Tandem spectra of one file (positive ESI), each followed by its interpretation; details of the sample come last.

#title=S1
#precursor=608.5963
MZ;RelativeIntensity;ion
224.2381;4;C15H30N+
236.2374;30;C16H30N+
250.2509;6;
254.2494;5;C16H32NO+
264.2731;3;
534.5316;5;
572.5726;5;
590.5847;100;C39H76NO2+ (H2O lost)
608.5955;32;precursor
END
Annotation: A weak lead: Cer 39:1;O2, C39H77NO3, [M+H]+. Eluted at 8.3 min.

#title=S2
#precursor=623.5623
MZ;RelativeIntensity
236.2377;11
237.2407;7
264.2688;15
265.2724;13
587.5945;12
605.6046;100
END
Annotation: Composition C39H75O5+; not identified further. Some main peaks are unassigned, so the spectrum may be mixed. Eluted at 8.4 min.

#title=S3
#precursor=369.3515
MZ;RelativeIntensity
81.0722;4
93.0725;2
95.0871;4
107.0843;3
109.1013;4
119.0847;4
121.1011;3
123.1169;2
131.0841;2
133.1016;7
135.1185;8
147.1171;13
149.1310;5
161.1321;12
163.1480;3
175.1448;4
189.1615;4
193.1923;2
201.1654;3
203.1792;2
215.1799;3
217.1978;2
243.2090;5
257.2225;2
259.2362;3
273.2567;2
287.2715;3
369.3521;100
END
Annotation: Ion formula probably C27H45+. Possibly formed in the source. Eluted at 8.5 min.

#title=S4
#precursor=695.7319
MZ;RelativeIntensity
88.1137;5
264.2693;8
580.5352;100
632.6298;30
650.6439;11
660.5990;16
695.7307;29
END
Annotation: Reads as inorganic or metal-containing ion. Eluted at 8.9 min.

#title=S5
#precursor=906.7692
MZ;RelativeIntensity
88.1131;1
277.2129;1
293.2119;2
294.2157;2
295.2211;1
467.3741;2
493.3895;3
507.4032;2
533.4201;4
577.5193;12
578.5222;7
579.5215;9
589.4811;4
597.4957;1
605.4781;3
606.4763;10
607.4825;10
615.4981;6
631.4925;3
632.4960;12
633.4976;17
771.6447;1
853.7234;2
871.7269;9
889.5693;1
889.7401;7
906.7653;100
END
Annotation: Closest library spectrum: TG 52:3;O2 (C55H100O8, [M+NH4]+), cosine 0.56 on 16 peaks; too weak to name it. Eluted at 8.9 min.

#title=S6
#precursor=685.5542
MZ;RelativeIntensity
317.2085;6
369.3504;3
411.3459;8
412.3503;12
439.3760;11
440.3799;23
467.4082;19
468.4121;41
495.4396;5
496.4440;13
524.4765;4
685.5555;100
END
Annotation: Composition C45H74NaO3+; not identified further. This ion alone may not settle the call. Eluted at 9.0 min.

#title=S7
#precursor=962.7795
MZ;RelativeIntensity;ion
309.2211;3;
339.2874;3;
599.5004;7;
601.5161;53;
623.4991;5;C39H68NaO4+
625.5165;17;
627.5332;3;
645.4855;6;C41H66NaO4+
647.5026;4;C41H68NaO4+
927.7405;79;
962.7747;100;precursor
END
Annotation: Ion formula probably C59H105NNaO7+. This ion alone may not settle the call. Eluted at 9.1 min.

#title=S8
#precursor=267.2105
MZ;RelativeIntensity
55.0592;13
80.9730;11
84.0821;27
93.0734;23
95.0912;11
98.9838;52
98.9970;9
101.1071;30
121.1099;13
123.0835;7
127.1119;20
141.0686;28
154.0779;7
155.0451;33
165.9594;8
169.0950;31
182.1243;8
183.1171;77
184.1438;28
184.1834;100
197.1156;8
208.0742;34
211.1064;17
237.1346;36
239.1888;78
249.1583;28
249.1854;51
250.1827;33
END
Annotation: Not annotated. Eluted at 9.1 min.

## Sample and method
Study design: Glioblastoma stem-like cells (GSC 8-11) were transduced with lentiviral shRNA against ACADM (two hairpins) or a scrambled control to see how lipid levels change when ACADM is knocked down. Each sample was split into four replicates for lipidomics.
Sample metadata: run type: pooled QC
Project: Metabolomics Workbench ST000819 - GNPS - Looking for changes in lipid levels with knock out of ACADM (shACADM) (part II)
